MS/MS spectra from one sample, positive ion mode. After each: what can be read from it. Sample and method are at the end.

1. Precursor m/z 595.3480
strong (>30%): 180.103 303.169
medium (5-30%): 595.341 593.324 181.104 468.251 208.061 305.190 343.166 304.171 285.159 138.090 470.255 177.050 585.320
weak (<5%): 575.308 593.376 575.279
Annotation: Tentative composition C33H47N4O6+. RT 5.8 min.

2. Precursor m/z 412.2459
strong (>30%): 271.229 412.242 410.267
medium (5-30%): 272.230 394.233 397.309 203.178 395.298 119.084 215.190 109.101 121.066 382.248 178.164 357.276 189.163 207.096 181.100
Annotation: Neutral losses: H2O to 394.233. Fragments with one fitting formula: 109.101 C8H13+. RT 6.0 min.

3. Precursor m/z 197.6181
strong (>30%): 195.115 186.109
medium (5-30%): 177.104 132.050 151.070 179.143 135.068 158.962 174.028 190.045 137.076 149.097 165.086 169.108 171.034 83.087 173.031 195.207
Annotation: Unknown. RT 6.1 min.

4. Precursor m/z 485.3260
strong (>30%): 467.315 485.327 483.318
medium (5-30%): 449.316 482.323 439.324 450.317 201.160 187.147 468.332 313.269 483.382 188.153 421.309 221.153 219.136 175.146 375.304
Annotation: Composition C30H45O5+; not identified further. RT 7.5 min.

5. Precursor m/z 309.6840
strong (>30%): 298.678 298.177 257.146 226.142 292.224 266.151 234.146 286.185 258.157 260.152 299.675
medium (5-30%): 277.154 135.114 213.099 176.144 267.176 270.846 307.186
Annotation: Unknown. RT 7.5 min.

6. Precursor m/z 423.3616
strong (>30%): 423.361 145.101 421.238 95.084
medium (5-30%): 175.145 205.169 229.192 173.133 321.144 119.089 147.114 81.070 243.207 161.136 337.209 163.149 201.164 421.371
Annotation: Tentative composition C30H47O+. Some main peaks are unassigned, so the spectrum may be mixed. RT 8.0 min.

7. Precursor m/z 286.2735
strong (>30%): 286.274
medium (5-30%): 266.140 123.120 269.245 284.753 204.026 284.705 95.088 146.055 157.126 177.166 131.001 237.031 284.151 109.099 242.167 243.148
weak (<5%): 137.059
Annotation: Tentative composition C17H36NO2+. RT 8.1 min.

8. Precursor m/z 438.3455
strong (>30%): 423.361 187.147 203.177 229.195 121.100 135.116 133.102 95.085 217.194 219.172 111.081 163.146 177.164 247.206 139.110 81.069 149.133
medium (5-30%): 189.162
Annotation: Fragments with one fitting formula: 135.116 C10H15+, 133.102 C10H13+, 121.100 C9H13+, 95.085 C7H11+, 81.069 C6H9+. RT 8.3 min.

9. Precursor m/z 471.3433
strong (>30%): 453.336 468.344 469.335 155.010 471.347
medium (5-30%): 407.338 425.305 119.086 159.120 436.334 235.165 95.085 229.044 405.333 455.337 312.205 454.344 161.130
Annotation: Fragments with one fitting formula: 119.086 C9H11+, 95.085 C7H11+. RT 8.6 min.

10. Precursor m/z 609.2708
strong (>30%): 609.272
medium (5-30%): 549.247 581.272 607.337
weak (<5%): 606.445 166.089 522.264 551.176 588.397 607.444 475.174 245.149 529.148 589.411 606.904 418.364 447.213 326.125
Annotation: Neutral losses: C2H4O2 to 549.247. RT 8.7 min.

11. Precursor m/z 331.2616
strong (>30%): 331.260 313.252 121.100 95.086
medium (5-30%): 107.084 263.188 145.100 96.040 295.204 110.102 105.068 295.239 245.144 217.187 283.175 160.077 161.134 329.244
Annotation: Neutral losses: 2 H2O to 295.239. Fragments with one fitting formula: 121.100 C9H13+, 95.086 C7H11+. Tentative formulas, best first: C22H35O2+ 0.37. RT 10.2 min.

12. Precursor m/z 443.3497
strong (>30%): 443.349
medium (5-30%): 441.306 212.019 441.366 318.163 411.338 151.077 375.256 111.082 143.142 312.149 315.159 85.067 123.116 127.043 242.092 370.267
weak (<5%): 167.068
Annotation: Tentative composition C29H47O3+. The call may need more than this one scan. RT 12.0 min.

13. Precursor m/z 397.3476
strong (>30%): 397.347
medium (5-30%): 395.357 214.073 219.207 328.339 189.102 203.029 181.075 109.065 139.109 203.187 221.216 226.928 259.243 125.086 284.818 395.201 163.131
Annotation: Tentative composition C28H45O+. A better scan would help confirm this. RT 12.6 min.

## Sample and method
Sample origin: Mus musculus
Instrument: maXis
Material: feces
Extract: ethanol-water (9:1)
Treatment: normal chow diet
Method: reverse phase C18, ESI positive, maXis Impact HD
Strain: FVB
Antibiotics: none
Health: no IgA
Time: 4 months
Title: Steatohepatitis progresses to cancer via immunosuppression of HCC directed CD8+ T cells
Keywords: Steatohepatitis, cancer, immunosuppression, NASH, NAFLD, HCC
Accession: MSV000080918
